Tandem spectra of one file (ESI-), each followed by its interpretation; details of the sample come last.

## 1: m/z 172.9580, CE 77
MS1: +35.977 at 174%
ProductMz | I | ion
172.9581 | 6 | C2H5O5S2- precursor
154.9476 | 100 | C2H3O4S2- loss of H2O
136.9371 | 5 | C2HO3S2- loss of 2 H2O
76.9701 | 21 | CHO2S- loss of CH4O3S
Annotation: Ion formula probably C2H5O5S2-. This ion alone may not settle the call. (p = 0.77). Retention time: 953 s.

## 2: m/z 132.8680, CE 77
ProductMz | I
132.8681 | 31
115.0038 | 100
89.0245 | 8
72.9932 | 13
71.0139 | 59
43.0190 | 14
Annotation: No formula scored well. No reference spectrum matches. The spectrum may be mixed. Retention time: 954 s.

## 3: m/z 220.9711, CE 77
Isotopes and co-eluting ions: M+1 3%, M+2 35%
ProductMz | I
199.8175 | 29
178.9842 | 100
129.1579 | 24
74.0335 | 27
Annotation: Likely inorganic or metal-containing ion. (p = 0.65). Retention time: 952 s.

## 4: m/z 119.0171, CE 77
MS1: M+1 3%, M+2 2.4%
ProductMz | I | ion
119.0170 | 100 | C4H7O2S- precursor
76.9702 | 70 | CHO2S- loss of C3H6
60.9753 | 23 | CHOS- loss of C3H6O
59.9675 | 10 | 
Annotation: Ion formula probably C4H7O2S-. Class: Sulfonyls. (p = 0.51). Retention time: 954 s.

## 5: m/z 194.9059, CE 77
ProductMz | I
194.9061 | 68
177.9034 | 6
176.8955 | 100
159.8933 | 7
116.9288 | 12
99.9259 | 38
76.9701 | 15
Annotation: Likely inorganic or metal-containing ion. (p = 0.80). Retention time: 954 s.

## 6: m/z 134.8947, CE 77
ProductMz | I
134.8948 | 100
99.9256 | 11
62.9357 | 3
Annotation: Likely inorganic or metal-containing ion. This scan alone may not settle the call. (p = 0.78). Retention time: 954 s.

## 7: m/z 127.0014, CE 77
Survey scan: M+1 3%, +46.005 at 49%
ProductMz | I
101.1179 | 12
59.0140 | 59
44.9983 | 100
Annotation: Probably not a sample metabolite as such: salt cluster ion, C3H4O4Na-. This scan alone may not settle the call. (p = 0.95). Retention time: 953 s.

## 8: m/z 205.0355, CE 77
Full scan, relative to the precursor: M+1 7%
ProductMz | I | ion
170.9568 | 64 | 
125.0245 | 100 | C6H5O3- loss of CH4O4
101.0244 | 75 | C4H5O3- loss of C3H4O4
72.0348 | 58 | 
Annotation: Tentatively 2-methylcitrate, CC(C(=O)O)C(O)(CC(=O)O)C(=O)O (C7H10O7, [M-H]-). (p = 0.51). Retention time: 952 s.
Ranked candidates for C7H10O7 [M-H]-: 2-methylcitrate, CC(C(=O)O)C(O)(CC(=O)O)C(=O)O: 0.51; Homocitric acid, O=C(O)CCC(O)(CC(=O)O)C(=O)O: 0.28; 3-(carboxymethyl)-3-hydroxypentanedioic acid, O=C(O)CC(O)(CC(=O)O)CC(=O)O: 0.09; other: 0.12

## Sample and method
Organism: Escherichia coli
MS platform: Thermo Orbitrap Exploris 240
Preparation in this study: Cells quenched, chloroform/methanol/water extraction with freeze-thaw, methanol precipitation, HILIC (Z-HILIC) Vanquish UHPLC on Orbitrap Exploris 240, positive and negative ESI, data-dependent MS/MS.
Material: bacterial cell pellet
Time: 4 h
Treatment: untreated growth control
Strain: clinical isolate
Title: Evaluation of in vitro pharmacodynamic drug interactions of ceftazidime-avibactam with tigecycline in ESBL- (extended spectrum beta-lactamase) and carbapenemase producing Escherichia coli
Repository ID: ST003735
